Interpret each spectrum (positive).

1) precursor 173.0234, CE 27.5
top (over 60%) at m/z 89.0392 [C7H5+ (loss of C3O3)], 145.0285 [C9H5O2+ (loss of CO)].
high (25 to 60%) at m/z 173.0235 [precursor].
mid (5 to 25%) at m/z 83.0498, 111.0444, 131.0856, 117.0339 [C8H5O+ (loss of C2O2)], 55.0551, 101.0602, 155.0855, 155.0704, 145.1012, 129.0549, 117.0703, 63.0237, 158.0728, 146.0598, 72.9378.
Interpretation: Likely formula C10H4O3 ([M+H]+, ion C10H5O3+).
Possible structures for C10H4O3 [M+H]+ (probability): naphtho[2,3-b]oxirene-2,7-dione, O=c1c2oc=2c(=O)c2ccccc12 (14%) | cyclopropa[c]isochromene-1,3-dione, O=c1oc2c(=O)c2c2ccccc12 (11%) | 5-hydroxy-2,3-didehydronaphthalene-1,4-dione, O=C1C#CC(=O)c2c(O)cccc21 (4%) | something else (71%)

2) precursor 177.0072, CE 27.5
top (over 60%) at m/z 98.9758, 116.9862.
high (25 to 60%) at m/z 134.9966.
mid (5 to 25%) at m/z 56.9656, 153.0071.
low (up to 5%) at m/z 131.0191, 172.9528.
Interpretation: Likely calcium adduct ion: CaC4H9O5+.

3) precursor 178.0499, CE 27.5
top (over 60%) at m/z 178.0499 [precursor].
mid (5 to 25%) at m/z 132.0445 [C8H6NO+ (loss of CH2O2)], 110.0604.
low (up to 5%) at m/z 136.0392 [C7H6NO2+ (loss of C2H2O)], 68.9979 [C3HO2+], 116.1072, 146.0317, 161.0800, 118.9676, 105.0338 [C7H5O+ (loss of C2H3NO2)], 118.0371, 132.0810, 56.9656, 110.0715, 162.0913, 154.9644, 70.0658, 84.0814.
Interpretation: Likely formula C9H7NO3 ([M+H]+, ion C9H8NO3+).

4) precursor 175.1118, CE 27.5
top (over 60%) at m/z 175.1118 [precursor], 144.0809.
high (25 to 60%) at m/z 119.0858 [C9H11+ (loss of C3H4O)], 160.0884 [C11H12O+•], 147.1169 [C11H15+ (loss of CO)], 91.0548 [C7H7+ (loss of C5H8O)], 105.0703 [C8H9+ (loss of C4H6O)].
mid (5 to 25%) at m/z 133.1013 [C10H13+ (loss of C2H2O)], 157.1012 [C12H13+ (loss of H2O)], 119.0495 [C8H7O+ (loss of C4H8)], 132.0811, 142.0779 [C11H10+•], 133.0650 [C9H9O+ (loss of C3H6)], 145.0648 [C10H9O+ (loss of C2H6)], 98.9846, 117.0701 [C9H9+ (loss of C3H6O)], 147.0805 [C10H11O+ (loss of C2H4)], 107.0859 [C8H11+ (loss of C4H4O)].
Interpretation: Ion formula C12H15O+; adduct and structure open.

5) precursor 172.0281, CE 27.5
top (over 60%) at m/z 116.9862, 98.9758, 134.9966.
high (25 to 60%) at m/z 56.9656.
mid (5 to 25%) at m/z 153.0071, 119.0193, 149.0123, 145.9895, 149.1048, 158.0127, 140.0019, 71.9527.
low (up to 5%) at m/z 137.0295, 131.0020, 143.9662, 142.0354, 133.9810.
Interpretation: Likely calcium adduct ion: CaC5H10NO3+.

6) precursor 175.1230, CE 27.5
top (over 60%) at m/z 144.0808 [C10H10N+ (loss of CH5N)].
mid (5 to 25%) at m/z 132.0809 [C9H10N+ (loss of C2H5N)], 91.0548 [C7H7+ (loss of C4H8N2)], 119.0858 [C9H11+ (loss of C2H4N2)], 147.1168, 98.9847, 105.0703 [C8H9+ (loss of C3H6N2)], 119.0495, 133.1012 [C10H13+ (loss of CH2N2)], 160.0884.
low (up to 5%) at m/z 117.0702 [C9H9+ (loss of C2H6N2)].
Interpretation: [M+H]+ of C11H14N2, probably N-Methyltryptamine, CNCCc1c[nH]c2ccccc12. Likely class: Indoles and derivatives.
Possible structures for C11H14N2 [M+H]+ (probability): N-Methyltryptamine, CNCCc1c[nH]c2ccccc12 (72%) | something else (28%)

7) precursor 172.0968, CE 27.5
top (over 60%) at m/z 86.0971 [C5H12N+ (loss of C3H2O3)].
high (25 to 60%) at m/z 112.0396 [C5H6NO2+ (loss of C3H8O)], 69.0707 [C5H9+], 104.0347 [C3H6NO3+ (loss of C5H8)], 131.0856.
mid (5 to 25%) at m/z 116.0346 [C4H6NO3+ (loss of C4H8)], 84.0814 [C5H10N+ (loss of C3H4O3)], 70.0296 [C3H4NO+], 83.0498 [C5H7O+ (loss of C3H7NO2)], 87.0083 [C3H3O3+ (loss of C5H11N)], 112.0760 [C6H10NO+ (loss of C2H4O2)], 172.0978 [precursor], 55.0551 [C4H7+], 111.0445 [C6H7O2+ (loss of C2H7NO)], 155.0705 [C8H11O3+ (loss of NH3)], 72.9379, 101.0601 [C5H9O2+ (loss of C3H5NO)], 132.0809.
Interpretation: Likely formula C8H13NO3 ([M+H]+, ion C8H14NO3+).

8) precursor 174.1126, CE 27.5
top (over 60%) at m/z 128.1072 [C7H14NO+ (loss of CH2O2)], 70.0659 [C4H8N+].
high (25 to 60%) at m/z 174.1127 [precursor], 156.1021 [C8H14NO2+ (loss of H2O)], 56.9657, 110.0968 [C7H12N+ (loss of CH2O2 + H2O)].
mid (5 to 25%) at m/z 60.0453 [C2H6NO+], 98.9759, 119.0191, 85.0655 [C5H9O+ (loss of C3H7NO2)], 116.0709 [C5H10NO2+ (loss of C3H6O)], 116.9863, 150.9691, 60.0565, 69.0344 [C4H5O+], 84.0815 [C5H10N+ (loss of C3H6O3)], 85.0291 [C4H5O2+ (loss of C4H11NO)], 57.0344 [C3H5O+].
Interpretation: Ion formula probably C8H16NO3+. The call may need more than this one scan.

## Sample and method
Study organism: Citrus trifoliata
Instrument: Q Exactive
Dataset: Reference metabolome of Citrus trifoliata, several tissues, redundant spectra removed
